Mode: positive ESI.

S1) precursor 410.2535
410.2539, 100 <C22H36NO6+ precursor> | 392.2433, 18 <C22H34NO5+ (H2O lost)> |
294.1700, 13 <C16H24NO4+> | 280.1534, 5 |
234.1496, 5 <C14H20NO2+> | 248.1636, 4 |
346.2401, 4 | 81.0696, 3 <C6H9+> |
378.2664, 2 | 374.2349, 2 |
276.1582, 2 | 110.0719, 1 |
159.1178, 1 <C12H15+> | 317.2152, 1 |
99.0804, 1 <C6H11O+> | 84.0804, 1 <C5H10N+> |
69.0698, 1 <C5H9+> | 129.1026, 1 |
364.2522, 1 | 84.0449, 1 <C4H6NO+> |
262.1458, 1 | 153.0775, 1 |
167.0930, 1 | 120.0810, 1 <C8H10N+> |
125.0961, 1 <C8H13O+> | 205.1235, 1 <C13H17O2+> |
93.0694, 1 <C7H9+> | 350.2355, 1
ID: Likely formula C22H35NO6 ([M+H]+, ion C22H36NO6+). RT 465 s. CE 32.

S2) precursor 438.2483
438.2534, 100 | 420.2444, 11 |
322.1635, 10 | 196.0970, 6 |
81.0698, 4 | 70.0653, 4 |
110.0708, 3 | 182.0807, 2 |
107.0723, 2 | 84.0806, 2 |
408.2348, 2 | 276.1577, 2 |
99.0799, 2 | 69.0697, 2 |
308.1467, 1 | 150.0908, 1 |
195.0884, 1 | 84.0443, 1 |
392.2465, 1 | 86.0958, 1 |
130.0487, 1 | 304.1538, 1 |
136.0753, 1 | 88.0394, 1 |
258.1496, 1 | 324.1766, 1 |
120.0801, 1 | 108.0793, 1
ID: Fragments with one fitting formula: 110.0708 C5H8N3+, 88.0394 C3H6NO2+, 84.0806 C5H10N+, 84.0443 C4H6NO+, 81.0698 C6H9+, 70.0653 C4H8N+, 69.0697 C5H9+. Possible markers: 110.0708 (histidine immonium), 84.0806 (lysine or pipecolate immonium), 70.0653 (proline immonium). RT 466 s. CE 32.

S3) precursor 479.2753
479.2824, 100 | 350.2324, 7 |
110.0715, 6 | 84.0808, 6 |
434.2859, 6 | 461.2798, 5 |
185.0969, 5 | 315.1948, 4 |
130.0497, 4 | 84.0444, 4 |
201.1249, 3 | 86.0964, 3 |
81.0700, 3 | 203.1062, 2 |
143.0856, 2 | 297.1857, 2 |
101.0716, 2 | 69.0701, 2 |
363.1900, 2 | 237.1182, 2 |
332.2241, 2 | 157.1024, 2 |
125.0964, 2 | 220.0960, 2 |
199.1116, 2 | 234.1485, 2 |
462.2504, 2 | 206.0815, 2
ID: Precursor loses NH3 to 462.2504, C5H7NO3 to 350.2324. Fragments with one fitting formula: 143.0856 C11H11+, 130.0497 C5H8NO3+, 125.0964 C8H13O+, 110.0715 C5H8N3+, 101.0716 C4H9N2O+, 86.0964 C5H12N+, 84.0808 C5H10N+, 84.0444 C4H6NO+, 81.0700 C6H9+, 69.0701 C5H9+. Possible markers: 110.0715 (histidine immonium), 86.0964 (leucine or isoleucine immonium), 84.0808 (lysine or pipecolate immonium). RT 463 s. CE 32.

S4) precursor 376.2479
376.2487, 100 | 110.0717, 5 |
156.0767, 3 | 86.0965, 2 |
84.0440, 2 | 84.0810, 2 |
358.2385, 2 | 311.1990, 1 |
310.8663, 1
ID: Best ion formula, uncertain: C22H34NO4+. Another ion of the same compound would help confirm this. RT 465 s. CE 32.

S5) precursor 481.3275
436.3050, 100 <C25H42NO5+ (CH3NO lost)> | 110.0715, 64 |
84.0808, 39 <C5H10N+> | 352.2487, 31 <C20H34NO4+> |
84.0442, 26 <C4H6NO+> | 201.1245, 23 <C9H17N2O3+> |
86.0966, 22 <C5H12N+> | 129.1023, 18 <C6H13N2O+> |
156.0773, 18 | 72.0811, 17 <C4H10N+> |
130.0496, 16 <C5H8NO3+> | 463.2908, 16 |
334.2364, 15 | 70.0652, 14 <C4H8N+> |
187.1108, 14 | 81.0695, 14 <C6H9+> |
125.0957, 11 <C8H13O+> | 169.1010, 10 <C13H13+> |
418.2881, 10 | 365.2032, 10 |
101.0706, 10 <C4H9N2O+> | 335.1640, 9 |
222.1484, 9 <C13H20NO2+> | 236.1635, 9 |
69.0700, 8 <C5H9+> | 437.2345, 8 |
205.1242, 8 | 317.2085, 7 <C15H29N2O5+>
ID: The ion is C26H45N2O6+. A better scan would help confirm this. The spectrum may be mixed. RT 463 s. CE 32.

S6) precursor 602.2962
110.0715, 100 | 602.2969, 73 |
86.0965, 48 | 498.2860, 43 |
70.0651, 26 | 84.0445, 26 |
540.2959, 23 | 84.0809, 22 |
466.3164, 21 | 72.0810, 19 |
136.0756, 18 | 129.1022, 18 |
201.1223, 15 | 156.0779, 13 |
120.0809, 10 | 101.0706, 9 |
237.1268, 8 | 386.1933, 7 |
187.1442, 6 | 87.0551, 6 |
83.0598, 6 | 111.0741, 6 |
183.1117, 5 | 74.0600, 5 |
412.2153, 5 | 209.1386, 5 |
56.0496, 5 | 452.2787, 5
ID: Fragments with one fitting formula: 136.0756 C8H10NO+, 129.1022 C6H13N2O+, 120.0809 C8H10N+, 110.0715 C5H8N3+, 101.0706 C4H9N2O+, 87.0551 C3H7N2O+, 86.0965 C5H12N+, 84.0809 C5H10N+, 84.0445 C4H6NO+, 74.0600 C3H8NO+, 72.0810 C4H10N+, 70.0651 C4H8N+. Possible markers: 136.0756 (tyrosine immonium), 110.0715 (histidine immonium), 86.0965 (leucine or isoleucine immonium). The spectrum may be mixed. RT 468 s. CE 32.

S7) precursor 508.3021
156.0769, 100 <C6H10N3O2+> | 508.3039, 98 <C26H42N3O7+ precursor> |
110.0714, 70 <C5H8N3+> | 490.2932, 11 <C26H40N3O6+ (H2O lost)> |
86.0965, 10 <C5H12N+> | 84.0445, 9 <C4H6NO+> |
72.0810, 9 <C4H10N+> | 84.0809, 7 <C5H10N+> |
129.1017, 4 <C6H13N2O+> | 201.1262, 4 |
102.0549, 3 | 112.1123, 3 |
299.2018, 3 | 70.0653, 3 |
95.0602, 3 | 130.0502, 3 |
444.2803, 3 | 462.2971, 3 |
211.1807, 3 | 159.1165, 3 |
317.2105, 2 | 101.0706, 2 |
83.0601, 2 | 147.0789, 2 |
145.1018, 2 | 463.3171, 2 |
69.0703, 2 | 131.0859, 2
ID: Best ion formula, uncertain: C26H42N3O7+. RT 463 s. CE 32.

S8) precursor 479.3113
110.0714, 100 | 201.1238, 62 <C9H17N2O3+> |
86.0965, 43 <C5H12N+> | 84.0809, 40 <C5H10N+> |
156.0770, 23 | 350.2328, 22 <C20H32NO4+> |
88.0392, 20 <C3H6NO2+> | 434.2915, 19 <C25H40NO5+ (CH3NO lost)> |
129.1029, 16 <C6H13N2O+> | 185.0966, 16 <C13H13O+> |
84.0447, 14 <C4H6NO+> | 130.0496, 13 <C5H8NO3+> |
461.2708, 13 | 202.1251, 13 |
462.2604, 12 | 111.0753, 11 |
101.0707, 11 <C4H9N2O+> | 81.0701, 10 <C6H9+> |
69.0702, 10 <C5H9+> | 183.1135, 9 <C9H15N2O2+> |
315.1962, 9 <C20H27O3+> | 203.1014, 9 |
158.0917, 9 | 141.1023, 8 <C7H13N2O+> |
157.1019, 7 <C12H13+> | 220.0970, 7 <C12H14NO3+> |
87.0552, 7 <C3H7N2O+> | 143.0856, 7 <C11H11+>
ID: Best ion formula, uncertain: C26H43N2O6+. Another ion of the same compound would help confirm this. The spectrum may be mixed. RT 467 s. CE 32.

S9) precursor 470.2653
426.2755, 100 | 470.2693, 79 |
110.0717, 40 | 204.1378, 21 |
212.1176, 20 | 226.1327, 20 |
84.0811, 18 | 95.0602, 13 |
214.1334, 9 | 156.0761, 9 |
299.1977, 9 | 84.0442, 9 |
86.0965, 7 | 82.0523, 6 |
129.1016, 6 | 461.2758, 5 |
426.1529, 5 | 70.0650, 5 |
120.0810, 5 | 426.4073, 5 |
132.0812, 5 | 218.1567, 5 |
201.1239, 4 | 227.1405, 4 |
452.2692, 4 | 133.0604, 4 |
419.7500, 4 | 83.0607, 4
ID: Precursor loses CO2 to 426.2755. Fragments with one fitting formula: 110.0717 C5H8N3+, 95.0602 C5H7N2+, 86.0965 C5H12N+, 84.0811 C5H10N+, 84.0442 C4H6NO+. Possible markers: 110.0717 (histidine immonium), 84.0811 (lysine or pipecolate immonium). RT 468 s. CE 32.

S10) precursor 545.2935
201.1237, 100 <C9H17N2O3+> | 86.0965, 87 <C5H12N+> |
110.0715, 75 <C5H8N3+> | 229.1190, 36 |
84.0444, 35 <C4H6NO+> | 343.1602, 32 |
87.0554, 32 <C3H7N2O+> | 70.0654, 31 <C4H8N+> |
84.0811, 28 <C5H10N+> | 120.0810, 27 <C8H10N+> |
186.0880, 26 <C7H12N3O3+> | 414.2008, 24 |
129.1025, 23 <C6H13N2O+> | 158.0915, 22 |
72.0806, 15 <C4H10N+> | 136.0759, 13 <C8H10NO+> |
88.0392, 13 <C3H6NO2+> | 101.0710, 12 <C4H9N2O+> |
141.0656, 10 <C6H9N2O2+> | 183.1127, 9 <C9H15N2O2+> |
141.1029, 9 <C7H13N2O+> | 156.0760, 8 <C6H10N3O2+> |
228.1329, 8 | 130.0495, 7 <C5H8NO3+> |
132.1022, 7 <C6H14NO2+> | 102.0554, 7 <C4H8NO2+> |
70.0286, 6 <C3H4NO+> | 203.1410, 6
ID: Likely formula C23H40N6O9 ([M+H]+, ion C23H41N6O9+). A better scan would help confirm this. The spectrum may be mixed. RT 463 s. CE 32.

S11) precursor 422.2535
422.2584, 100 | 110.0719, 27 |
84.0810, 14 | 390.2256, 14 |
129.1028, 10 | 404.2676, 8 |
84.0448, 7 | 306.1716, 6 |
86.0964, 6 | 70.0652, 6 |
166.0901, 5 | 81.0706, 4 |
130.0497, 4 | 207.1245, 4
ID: Fragments with one fitting formula: 130.0497 C5H8NO3+, 129.1028 C6H13N2O+, 86.0964 C5H12N+, 84.0810 C5H10N+, 84.0448 C4H6NO+, 70.0652 C4H8N+. Possible markers: 86.0964 (leucine or isoleucine immonium), 84.0810 (lysine or pipecolate immonium), 84.0448 (glutamate or glutamine fragment). The spectrum may be mixed. RT 469 s. CE 32.

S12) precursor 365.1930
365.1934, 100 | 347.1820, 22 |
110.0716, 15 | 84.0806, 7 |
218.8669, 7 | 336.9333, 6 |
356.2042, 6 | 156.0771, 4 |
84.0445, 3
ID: Precursor loses H2O to 347.1820. Formula candidates: C16H25N6O4+ (score 0.84, explains 66%). Top candidate: [M+H]+ of C16H24N6O4. Assuming C16H25N6O4+: fragments: 347.1820 C16H23N6O3+, 156.0771 C6H10N3O2+, 110.0716 C5H8N3+, 84.0806 C5H10N+, 84.0445 C4H6NO+. RT 466 s. CE 32.

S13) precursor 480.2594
84.0808, 100 <C5H10N+> | 462.2662, 77 |
84.0443, 74 <C4H6NO+> | 110.0719, 66 |
364.1833, 53 | 238.0502, 50 <C14H8NO3+> |
86.0966, 49 <C5H12N+> | 130.0498, 45 <C5H8NO3+> |
81.0700, 41 <C6H9+> | 351.2301, 38 |
185.0959, 34 <C13H13O+> | 101.0710, 32 |
435.2881, 30 | 471.2927, 30 |
69.0699, 30 <C5H9+> | 224.0341, 29 |
238.1084, 28 <C12H16NO4+> | 470.7842, 27 |
129.1022, 25 | 72.0809, 25 <C4H10N+> |
350.2303, 24 | 434.2616, 23 |
130.0857, 21 <C6H12NO2+> | 120.0806, 19 <C8H10N+> |
143.0865, 19 <C11H11+> | 157.1013, 18 <C12H13+> |
333.2226, 18 <C24H29O+> | 203.1059, 18 <C13H15O2+>
ID: Best ion formula, uncertain: C25H38NO8+. This spectrum alone may not be enough to confirm it. The spectrum may be mixed. RT 465 s. CE 32.

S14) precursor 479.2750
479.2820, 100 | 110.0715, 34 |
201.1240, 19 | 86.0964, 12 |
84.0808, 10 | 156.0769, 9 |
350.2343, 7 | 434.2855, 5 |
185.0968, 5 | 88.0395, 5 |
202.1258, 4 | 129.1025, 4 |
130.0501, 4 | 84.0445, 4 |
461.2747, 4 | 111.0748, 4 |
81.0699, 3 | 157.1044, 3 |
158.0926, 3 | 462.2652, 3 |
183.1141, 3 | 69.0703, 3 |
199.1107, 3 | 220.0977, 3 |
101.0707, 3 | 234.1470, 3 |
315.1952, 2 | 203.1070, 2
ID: Fragments with one fitting formula: 158.0926 C6H12N3O2+, 156.0769 C6H10N3O2+, 130.0501 C5H8NO3+, 129.1025 C6H13N2O+, 110.0715 C5H8N3+, 101.0707 C4H9N2O+, 88.0395 C3H6NO2+, 86.0964 C5H12N+, 84.0808 C5H10N+, 84.0445 C4H6NO+, 81.0699 C6H9+, 69.0703 C5H9+. Possible markers: 110.0715 (histidine immonium), 86.0964 (leucine or isoleucine immonium), 84.0808 (lysine or pipecolate immonium). The spectrum may be mixed. RT 468 s. CE 32.

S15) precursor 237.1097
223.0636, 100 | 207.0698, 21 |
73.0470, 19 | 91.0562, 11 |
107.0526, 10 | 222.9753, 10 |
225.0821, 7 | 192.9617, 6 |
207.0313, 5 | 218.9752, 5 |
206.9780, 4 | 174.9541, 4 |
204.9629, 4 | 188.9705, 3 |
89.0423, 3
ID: Likely siloxane background ion. The spectrum may be mixed. RT 470 s. CE 32.

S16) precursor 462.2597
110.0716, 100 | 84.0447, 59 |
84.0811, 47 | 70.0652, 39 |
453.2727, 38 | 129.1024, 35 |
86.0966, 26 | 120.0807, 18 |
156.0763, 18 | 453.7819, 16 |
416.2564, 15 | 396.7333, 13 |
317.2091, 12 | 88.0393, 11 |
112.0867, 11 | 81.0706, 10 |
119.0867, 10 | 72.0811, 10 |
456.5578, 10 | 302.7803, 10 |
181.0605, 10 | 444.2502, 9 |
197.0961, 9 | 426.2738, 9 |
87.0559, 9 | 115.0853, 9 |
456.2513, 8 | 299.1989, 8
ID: Formula candidates: C24H36N3O6+ (score 0.79, explains 63%). Top candidate: [M+H]+ of C24H35N3O6. Assuming C24H36N3O6+: main product ions: 444.2502 C24H34N3O5+, 197.0961 C14H13O+, 181.0605 C8H9N2O3+, 156.0763 C6H10N3O2+, 129.1024 C6H13N2O+, 120.0807 C8H10N+, 112.0867 C5H10N3+, 110.0716 C5H8N3+, 88.0393 C3H6NO2+, 87.0559 C3H7N2O+, 86.0966 C5H12N+, 84.0811 C5H10N+, 84.0447 C4H6NO+, 81.0706 C6H9+, 72.0811 C4H10N+, 70.0652 C4H8N+. The spectrum may be mixed. RT 470 s. CE 32.

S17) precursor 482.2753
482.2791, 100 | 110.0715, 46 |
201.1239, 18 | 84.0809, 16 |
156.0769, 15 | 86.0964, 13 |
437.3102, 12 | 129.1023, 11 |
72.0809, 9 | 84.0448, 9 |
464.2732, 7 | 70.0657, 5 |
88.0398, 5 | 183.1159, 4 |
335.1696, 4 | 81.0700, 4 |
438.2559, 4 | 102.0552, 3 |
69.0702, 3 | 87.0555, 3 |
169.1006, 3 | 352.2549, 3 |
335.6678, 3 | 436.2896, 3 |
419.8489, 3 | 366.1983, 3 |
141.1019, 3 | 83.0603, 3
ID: Fragments with one fitting formula: 156.0769 C6H10N3O2+, 129.1023 C6H13N2O+, 110.0715 C5H8N3+, 102.0552 C4H8NO2+, 88.0398 C3H6NO2+, 87.0555 C3H7N2O+, 86.0964 C5H12N+, 84.0809 C5H10N+, 84.0448 C4H6NO+, 83.0603 C4H7N2+, 81.0700 C6H9+, 72.0809 C4H10N+, 70.0657 C4H8N+, 69.0702 C5H9+. Possible markers: 110.0715 (histidine immonium), 86.0964 (leucine or isoleucine immonium), 84.0809 (lysine or pipecolate immonium). The spectrum may be mixed. RT 465 s. CE 32.

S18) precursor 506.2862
506.2878, 100 <C26H40N3O7+ precursor> | 110.0714, 76 <C5H8N3+> |
156.0771, 58 <C6H10N3O2+> | 488.2747, 24 <C26H38N3O6+ (H2O lost)> |
70.0650, 12 <C4H8N+> | 84.0809, 12 <C5H10N+> |
84.0442, 9 <C4H6NO+> | 129.1022, 9 <C6H13N2O+> |
86.0963, 8 <C5H12N+> | 460.2806, 8 <C25H38N3O5+ (CH2O2 lost)> |
72.0806, 7 <C4H10N+> | 201.1233, 6 <C9H17N2O3+> |
442.2658, 6 | 120.0812, 5 <C8H10N+> |
136.0755, 5 <C8H10NO+> | 378.6857, 4 |
83.0602, 3 <C4H7N2+> | 147.0797, 3 <C10H11O+> |
81.0696, 3 <C6H9+> | 315.1931, 3 |
95.0607, 3 | 74.0596, 3 |
444.2981, 3 | 60.0441, 3 |
101.0711, 3 | 88.0391, 3 |
112.0874, 3 | 56.0496, 2
ID: Best ion formula, uncertain: C26H40N3O7+. RT 465 s. CE 32.

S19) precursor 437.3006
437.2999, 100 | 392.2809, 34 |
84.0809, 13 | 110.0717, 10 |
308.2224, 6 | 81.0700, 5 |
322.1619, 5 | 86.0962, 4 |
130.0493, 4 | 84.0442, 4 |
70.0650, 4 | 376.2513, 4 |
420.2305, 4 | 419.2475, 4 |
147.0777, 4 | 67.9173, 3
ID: Fragments with one fitting formula: 110.0717 C5H8N3+, 86.0962 C5H12N+, 84.0809 C5H10N+, 84.0442 C4H6NO+, 81.0700 C6H9+, 70.0650 C4H8N+. Possible markers: 110.0717 (histidine immonium), 84.0809 (lysine or pipecolate immonium). Formula candidates: C24H41N2O5+ (score 0.47, explains 55%). RT 466 s. CE 32.

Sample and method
Organism or sample type: Homo sapiens
MS platform: Thermo Q Exactive HF-X Orbitrap
Study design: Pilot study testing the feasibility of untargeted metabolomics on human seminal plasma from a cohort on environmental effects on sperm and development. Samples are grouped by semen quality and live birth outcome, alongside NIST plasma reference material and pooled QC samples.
Material: seminal plasma
Clinical group: low semen quality
Birth outcome: Not-live birth
Run details: seminal quality: LSQ; chromatography: Reversed phase; Acquity UPLC HSS T3 C18 (100 x 2.1mm, 1.8um)
Dataset: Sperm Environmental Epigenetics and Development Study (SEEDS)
